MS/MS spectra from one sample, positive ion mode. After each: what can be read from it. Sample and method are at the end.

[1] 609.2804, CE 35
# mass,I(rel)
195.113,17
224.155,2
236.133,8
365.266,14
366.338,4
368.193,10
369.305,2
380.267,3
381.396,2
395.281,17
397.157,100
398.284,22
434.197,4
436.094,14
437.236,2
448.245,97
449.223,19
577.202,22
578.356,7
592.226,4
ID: Tentatively Reserpine, COC(=O)C1C2CC3c4[nH]c5cc(OC)ccc5c4CCN3CC2CC(OC(=O)c2cc(OC)c(OC)c(OC)c2)C1OC (C33H40N2O9, [M+H]+). A better scan would help confirm this. tR 44.3 min.
Fragment ions: m/z 195.113 C10H15N2O2+; m/z 368.193 C15H30NO9+; m/z 397.157 C18H25N2O8+; m/z 398.284 C29H36N+; m/z 449.223 C30H29N2O2+
Chance of each structure for C33H40N2O9 [M+H]+: Reserpine, COC(=O)C1C2CC3c4[nH]c5cc(OC)ccc5c4CCN3CC2CC(OC(=O)c2cc(OC)c(OC)c(OC)c2)C1OC 0.50; Methoserpidine, COC(=O)C1C2CC3c4[nH]c5ccc(OC)cc5c4CCN3CC2CC(OC(=O)c2cc(OC)c(OC)c(OC)c2)C1OC 0.21; none of these 0.29

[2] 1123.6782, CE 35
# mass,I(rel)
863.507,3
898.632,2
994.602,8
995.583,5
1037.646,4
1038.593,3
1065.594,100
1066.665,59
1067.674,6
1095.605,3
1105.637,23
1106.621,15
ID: Likely formula C60H92N8O11 ([M+Na]+, ion C60H92N8NaO11+). A better scan would help confirm this. tR 44.2 min.
Fragment ions: m/z 1065.594 C56H82N8NaO11+ (loss of C4H10)
Chance of each structure for C60H92N8O11 [M+Na]+: Aureobasidin A, CCC(C)C1NC(=O)C2CCCN2C(=O)C(Cc2ccccc2)N(C)C(=O)C(Cc2ccccc2)NC(=O)C(C(C)C)N(C)C(=O)C(C(C)CC)OC(=O)C(C(C)(C)O)N(C)C(=O)C(CC(C)C)NC(=O)C(C(C)C)N(C)C1=O 0.29; none of these 0.71

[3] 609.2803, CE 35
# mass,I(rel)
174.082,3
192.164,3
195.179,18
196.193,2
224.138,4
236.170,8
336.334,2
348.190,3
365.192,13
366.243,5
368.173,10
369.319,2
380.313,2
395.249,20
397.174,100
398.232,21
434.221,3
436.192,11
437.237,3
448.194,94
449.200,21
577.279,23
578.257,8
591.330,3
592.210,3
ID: Tentatively Reserpine, COC(=O)C1C2CC3c4[nH]c5cc(OC)ccc5c4CCN3CC2CC(OC(=O)c2cc(OC)c(OC)c(OC)c2)C1OC (C33H40N2O9, [M+H]+). tR 44.2 min.
Fragment ions: m/z 366.243 C24H32NO2+; m/z 395.249 C28H31N2+; m/z 397.174 C22H25N2O5+; m/z 398.232 C24H32NO4+
Chance of each structure for C33H40N2O9 [M+H]+: Reserpine, COC(=O)C1C2CC3c4[nH]c5cc(OC)ccc5c4CCN3CC2CC(OC(=O)c2cc(OC)c(OC)c(OC)c2)C1OC 0.62; Methoserpidine, COC(=O)C1C2CC3c4[nH]c5ccc(OC)cc5c4CCN3CC2CC(OC(=O)c2cc(OC)c(OC)c(OC)c2)C1OC 0.06; none of these 0.32

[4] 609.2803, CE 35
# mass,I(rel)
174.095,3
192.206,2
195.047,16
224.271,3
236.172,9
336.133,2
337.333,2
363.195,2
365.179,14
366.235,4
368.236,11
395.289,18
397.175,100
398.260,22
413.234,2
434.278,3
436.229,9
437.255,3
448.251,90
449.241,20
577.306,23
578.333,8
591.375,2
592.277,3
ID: Tentatively Reserpine, COC(=O)C1C2CC3c4[nH]c5cc(OC)ccc5c4CCN3CC2CC(OC(=O)c2cc(OC)c(OC)c(OC)c2)C1OC (C33H40N2O9, [M+H]+). A better scan would help confirm this. tR 44.3 min.
Fragment ions: m/z 365.179 C16H29O9+; m/z 368.236 C27H30N+; m/z 397.175 C22H25N2O5+
Chance of each structure for C33H40N2O9 [M+H]+: Reserpine, COC(=O)C1C2CC3c4[nH]c5cc(OC)ccc5c4CCN3CC2CC(OC(=O)c2cc(OC)c(OC)c(OC)c2)C1OC 0.58; Methoserpidine, COC(=O)C1C2CC3c4[nH]c5ccc(OC)cc5c4CCN3CC2CC(OC(=O)c2cc(OC)c(OC)c(OC)c2)C1OC 0.08; none of these 0.34

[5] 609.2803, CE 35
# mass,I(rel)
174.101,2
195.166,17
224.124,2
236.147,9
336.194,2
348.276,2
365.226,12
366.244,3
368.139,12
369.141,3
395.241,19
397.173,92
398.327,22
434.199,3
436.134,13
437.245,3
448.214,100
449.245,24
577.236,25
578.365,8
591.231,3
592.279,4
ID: Tentatively Reserpine, COC(=O)C1C2CC3c4[nH]c5cc(OC)ccc5c4CCN3CC2CC(OC(=O)c2cc(OC)c(OC)c(OC)c2)C1OC (C33H40N2O9, [M+H]+). A better scan would help confirm this. tR 44.2 min.
Fragment ions: m/z 236.147 C10H22NO5+; m/z 448.214 C27H30NO5+
Chance of each structure for C33H40N2O9 [M+H]+: Reserpine, COC(=O)C1C2CC3c4[nH]c5cc(OC)ccc5c4CCN3CC2CC(OC(=O)c2cc(OC)c(OC)c(OC)c2)C1OC 0.51; Methoserpidine, COC(=O)C1C2CC3c4[nH]c5ccc(OC)cc5c4CCN3CC2CC(OC(=O)c2cc(OC)c(OC)c(OC)c2)C1OC 0.13; none of these 0.36

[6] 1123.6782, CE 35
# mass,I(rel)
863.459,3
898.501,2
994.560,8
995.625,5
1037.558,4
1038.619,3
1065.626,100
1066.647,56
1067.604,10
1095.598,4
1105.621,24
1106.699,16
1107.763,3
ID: Likely formula C60H92N8O11 ([M+Na]+, ion C60H92N8NaO11+). A better scan would help confirm this. tR 44.2 min.
Fragment ions: m/z 1037.558 C54H78N8NaO11+ (loss of C6H14)
Chance of each structure for C60H92N8O11 [M+Na]+: Aureobasidin A, CCC(C)C1NC(=O)C2CCCN2C(=O)C(Cc2ccccc2)N(C)C(=O)C(Cc2ccccc2)NC(=O)C(C(C)C)N(C)C(=O)C(C(C)CC)OC(=O)C(C(C)(C)O)N(C)C(=O)C(CC(C)C)NC(=O)C(C(C)C)N(C)C1=O 0.29; none of these 0.71

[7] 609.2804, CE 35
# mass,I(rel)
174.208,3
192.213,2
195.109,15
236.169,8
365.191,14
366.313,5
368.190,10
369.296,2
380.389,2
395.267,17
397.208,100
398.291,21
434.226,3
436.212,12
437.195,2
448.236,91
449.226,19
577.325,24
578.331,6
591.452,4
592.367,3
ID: Tentatively Reserpine, COC(=O)C1C2CC3c4[nH]c5cc(OC)ccc5c4CCN3CC2CC(OC(=O)c2cc(OC)c(OC)c(OC)c2)C1OC (C33H40N2O9, [M+H]+). Likely class: Corynanthean-type alkaloids. tR 44.3 min.
Fragment ions: m/z 368.190 C15H30NO9+; m/z 436.212 C26H30NO5+
Chance of each structure for C33H40N2O9 [M+H]+: Reserpine, COC(=O)C1C2CC3c4[nH]c5cc(OC)ccc5c4CCN3CC2CC(OC(=O)c2cc(OC)c(OC)c(OC)c2)C1OC 0.56; Methoserpidine, COC(=O)C1C2CC3c4[nH]c5ccc(OC)cc5c4CCN3CC2CC(OC(=O)c2cc(OC)c(OC)c(OC)c2)C1OC 0.14; none of these 0.30

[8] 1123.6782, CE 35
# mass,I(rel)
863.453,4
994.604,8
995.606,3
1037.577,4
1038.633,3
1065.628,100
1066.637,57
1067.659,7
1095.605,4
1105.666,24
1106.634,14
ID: [M+Na]+ of C60H92N8O11; a weak lead is Aureobasidin A, CCC(C)C1NC(=O)C2CCCN2C(=O)C(Cc2ccccc2)N(C)C(=O)C(Cc2ccccc2)NC(=O)C(C(C)C)N(C)C(=O)C(C(C)CC)OC(=O)C(C(C)(C)O)N(C)C(=O)C(CC(C)C)NC(=O)C(C(C)C)N(C)C1=O or something close to it. A better scan would help confirm this. tR 44.3 min.
Fragment ions: m/z 1066.637 C59H89N5NaO11+ (loss of CH3N3); m/z 1105.666 C60H90N8NaO10+ (loss of H2O)
Chance of each structure for C60H92N8O11 [M+Na]+: Aureobasidin A, CCC(C)C1NC(=O)C2CCCN2C(=O)C(Cc2ccccc2)N(C)C(=O)C(Cc2ccccc2)NC(=O)C(C(C)C)N(C)C(=O)C(C(C)CC)OC(=O)C(C(C)(C)O)N(C)C(=O)C(CC(C)C)NC(=O)C(C(C)C)N(C)C1=O 0.14; none of these 0.86

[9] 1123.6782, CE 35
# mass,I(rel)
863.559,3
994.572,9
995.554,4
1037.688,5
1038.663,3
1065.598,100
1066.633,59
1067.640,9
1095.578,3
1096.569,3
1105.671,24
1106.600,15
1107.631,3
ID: [M+Na]+ of C60H92N8O11; a weak lead is Aureobasidin A, CCC(C)C1NC(=O)C2CCCN2C(=O)C(Cc2ccccc2)N(C)C(=O)C(Cc2ccccc2)NC(=O)C(C(C)C)N(C)C(=O)C(C(C)CC)OC(=O)C(C(C)(C)O)N(C)C(=O)C(CC(C)C)NC(=O)C(C(C)C)N(C)C1=O or something close to it. A better scan would help confirm this. tR 44.3 min.
Fragment ions: m/z 1065.598 C56H82N8NaO11+ (loss of C4H10); m/z 1105.671 C60H90N8NaO10+ (loss of H2O)
Chance of each structure for C60H92N8O11 [M+Na]+: Aureobasidin A, CCC(C)C1NC(=O)C2CCCN2C(=O)C(Cc2ccccc2)N(C)C(=O)C(Cc2ccccc2)NC(=O)C(C(C)C)N(C)C(=O)C(C(C)CC)OC(=O)C(C(C)(C)O)N(C)C(=O)C(CC(C)C)NC(=O)C(C(C)C)N(C)C1=O 0.14; none of these 0.86

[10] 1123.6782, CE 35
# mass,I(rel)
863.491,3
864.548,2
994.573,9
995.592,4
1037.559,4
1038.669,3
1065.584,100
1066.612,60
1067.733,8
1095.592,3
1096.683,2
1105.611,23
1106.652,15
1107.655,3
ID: Best ion formula, uncertain: C60H92N8NaO11+. A better scan would help confirm this. Much of the strong signal is not assigned to this ion. tR 44.3 min.

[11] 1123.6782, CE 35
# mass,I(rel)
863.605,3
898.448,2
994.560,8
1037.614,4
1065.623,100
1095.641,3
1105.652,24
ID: Likely formula C60H92N8O11 ([M+Na]+, ion C60H92N8NaO11+). A better scan would help confirm this. tR 44.3 min.
Fragment ions: m/z 1065.623 C58H86N6NaO11+ (loss of C2H6N2)
Chance of each structure for C60H92N8O11 [M+Na]+: Aureobasidin A, CCC(C)C1NC(=O)C2CCCN2C(=O)C(Cc2ccccc2)N(C)C(=O)C(Cc2ccccc2)NC(=O)C(C(C)C)N(C)C(=O)C(C(C)CC)OC(=O)C(C(C)(C)O)N(C)C(=O)C(CC(C)C)NC(=O)C(C(C)C)N(C)C1=O 0.29; none of these 0.71

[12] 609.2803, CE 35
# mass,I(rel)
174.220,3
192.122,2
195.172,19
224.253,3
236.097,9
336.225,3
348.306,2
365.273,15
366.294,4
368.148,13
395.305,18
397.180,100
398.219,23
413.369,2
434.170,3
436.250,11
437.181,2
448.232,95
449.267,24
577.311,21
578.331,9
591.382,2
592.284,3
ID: Tentatively Reserpine, COC(=O)C1C2CC3c4[nH]c5cc(OC)ccc5c4CCN3CC2CC(OC(=O)c2cc(OC)c(OC)c(OC)c2)C1OC (C33H40N2O9, [M+H]+). A better scan would help confirm this. tR 44.3 min.
Fragment ions: m/z 368.148 C21H22NO5+; m/z 397.180 C27H25O3+; m/z 398.219 C20H32NO7+
Chance of each structure for C33H40N2O9 [M+H]+: Reserpine, COC(=O)C1C2CC3c4[nH]c5cc(OC)ccc5c4CCN3CC2CC(OC(=O)c2cc(OC)c(OC)c(OC)c2)C1OC 0.51; Methoserpidine, COC(=O)C1C2CC3c4[nH]c5ccc(OC)cc5c4CCN3CC2CC(OC(=O)c2cc(OC)c(OC)c(OC)c2)C1OC 0.12; none of these 0.37

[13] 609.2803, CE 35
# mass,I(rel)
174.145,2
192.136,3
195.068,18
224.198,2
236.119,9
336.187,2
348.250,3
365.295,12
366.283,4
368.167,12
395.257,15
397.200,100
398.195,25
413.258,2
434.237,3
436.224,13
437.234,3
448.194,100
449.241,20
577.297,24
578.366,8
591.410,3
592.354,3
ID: Tentatively Reserpine, COC(=O)C1C2CC3c4[nH]c5cc(OC)ccc5c4CCN3CC2CC(OC(=O)c2cc(OC)c(OC)c(OC)c2)C1OC (C33H40N2O9, [M+H]+). tR 44.2 min.
Fragment ions: m/z 365.295 C25H37N2+; m/z 398.195 C23H28NO5+; m/z 449.241 C27H33N2O4+
Chance of each structure for C33H40N2O9 [M+H]+: Reserpine, COC(=O)C1C2CC3c4[nH]c5cc(OC)ccc5c4CCN3CC2CC(OC(=O)c2cc(OC)c(OC)c(OC)c2)C1OC 0.62; Methoserpidine, COC(=O)C1C2CC3c4[nH]c5ccc(OC)cc5c4CCN3CC2CC(OC(=O)c2cc(OC)c(OC)c(OC)c2)C1OC 0.09; none of these 0.29

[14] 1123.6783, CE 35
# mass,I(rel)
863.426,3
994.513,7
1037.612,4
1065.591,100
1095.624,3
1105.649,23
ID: Likely formula C60H92N8O11 ([M+Na]+, ion C60H92N8NaO11+). A better scan would help confirm this. tR 44.2 min.
Fragment ions: m/z 1065.591 C56H82N8NaO11+ (loss of C4H10)
Chance of each structure for C60H92N8O11 [M+Na]+: Aureobasidin A, CCC(C)C1NC(=O)C2CCCN2C(=O)C(Cc2ccccc2)N(C)C(=O)C(Cc2ccccc2)NC(=O)C(C(C)C)N(C)C(=O)C(C(C)CC)OC(=O)C(C(C)(C)O)N(C)C(=O)C(CC(C)C)NC(=O)C(C(C)C)N(C)C1=O 0.29; none of these 0.71

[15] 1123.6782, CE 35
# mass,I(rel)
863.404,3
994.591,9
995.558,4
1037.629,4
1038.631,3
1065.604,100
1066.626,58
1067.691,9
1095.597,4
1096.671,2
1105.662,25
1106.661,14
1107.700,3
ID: Likely formula C60H92N8O11 ([M+Na]+, ion C60H92N8NaO11+). A better scan would help confirm this. tR 44.2 min.
Fragment ions: m/z 1065.604 C56H82N8NaO11+ (loss of C4H10); m/z 1066.626 C57H85N7NaO11+ (loss of C3H7N); m/z 1105.662 C60H90N8NaO10+ (loss of H2O); m/z 1106.661 C60H89N7NaO11+ (loss of NH3)
Chance of each structure for C60H92N8O11 [M+Na]+: Aureobasidin A, CCC(C)C1NC(=O)C2CCCN2C(=O)C(Cc2ccccc2)N(C)C(=O)C(Cc2ccccc2)NC(=O)C(C(C)C)N(C)C(=O)C(C(C)CC)OC(=O)C(C(C)(C)O)N(C)C(=O)C(CC(C)C)NC(=O)C(C(C)C)N(C)C1=O 0.29; none of these 0.71

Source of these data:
Species named by the depositors: Cucurbita maxima
Mass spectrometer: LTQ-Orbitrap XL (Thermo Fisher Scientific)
Sample metadata: treatment: raw; isolate: KDRI2022_SE67_CM0001; organism: Cucurbita maxima; tissue: fruit
Data set: LC-MS analysis of boiled squash
